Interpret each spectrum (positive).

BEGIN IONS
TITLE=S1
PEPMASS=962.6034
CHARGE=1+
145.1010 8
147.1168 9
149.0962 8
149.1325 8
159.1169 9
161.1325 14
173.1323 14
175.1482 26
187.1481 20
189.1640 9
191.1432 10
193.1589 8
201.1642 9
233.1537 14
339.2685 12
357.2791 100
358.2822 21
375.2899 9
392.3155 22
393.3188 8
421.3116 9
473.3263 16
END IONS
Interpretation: By mass alone: 173.1323 C13H17+, 161.1325 C12H17+, 159.1169 C12H15+, 149.1325 C11H17+, 147.1168 C11H15+, 145.1010 C11H13+. It comes off at 257 s.

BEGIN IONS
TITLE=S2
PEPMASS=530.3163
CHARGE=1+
81.0702 26 C6H9+
93.0699 18 C7H9+
95.0855 37 C7H11+
107.0855 24 C8H11+
109.1012 100 C8H13+
119.0853 18 C9H11+
121.1009 19
127.1116 43 C8H15O+
133.1010 16
135.1169 16 C10H15+
145.1006 17 C11H13+
159.1173 24 C12H15+
173.1333 22 C13H17+
253.1956 20 C19H25+
269.1902 15 C19H25O+
271.2054 49 C19H27O+
379.2993 62
380.3059 20
397.3100 67
398.3132 16
415.3207 21
450.3572 17
END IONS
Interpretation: Ion formula probably C23H48NO12+. The call may need more than this one scan. It comes off at 257 s.

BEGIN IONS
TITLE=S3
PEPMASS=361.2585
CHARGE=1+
67.0546 21 C5H7+
81.0700 36 C6H9+
93.0699 18 C7H9+
95.0855 29 C7H11+
107.0855 18 C8H11+
109.1012 25 C8H13+
121.1012 29
133.1012 21
135.1168 14 C10H15+
145.1012 13 C11H13+
147.1168 16 C11H15+
149.0962 17 C10H13O+
153.0910 17 C9H13O2+
167.1067 14 C10H15O2+
173.1176 16 C9H17O3+
257.1898 21 C18H25O+
275.2002 98 C18H27O2+ loss of CH10O4
276.2036 21
293.2105 100 C18H29O3+ loss of CH8O3
294.2139 22
307.2261 20 C19H31O3+ loss of 3 H2O
325.2372 15 C19H33O4+ loss of 2 H2O
END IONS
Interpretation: A weak lead: FA 18:1;O4 methyl ester, C19H36O6, [M+H]+. It comes off at 258 s.

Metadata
Sample origin: Mus musculus
Mass spectrometer: Q Exactive
Study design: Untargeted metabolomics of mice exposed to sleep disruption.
Preparation in this study: C18 reversed-phase UHPLC with Thermo Q Exactive, positive polarity LC-MS/MS.
Strain: C57BL/6N
Method: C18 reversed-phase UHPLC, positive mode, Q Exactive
Treatment: sleep disruption (group not specified)
Project: ONR MouseStudy
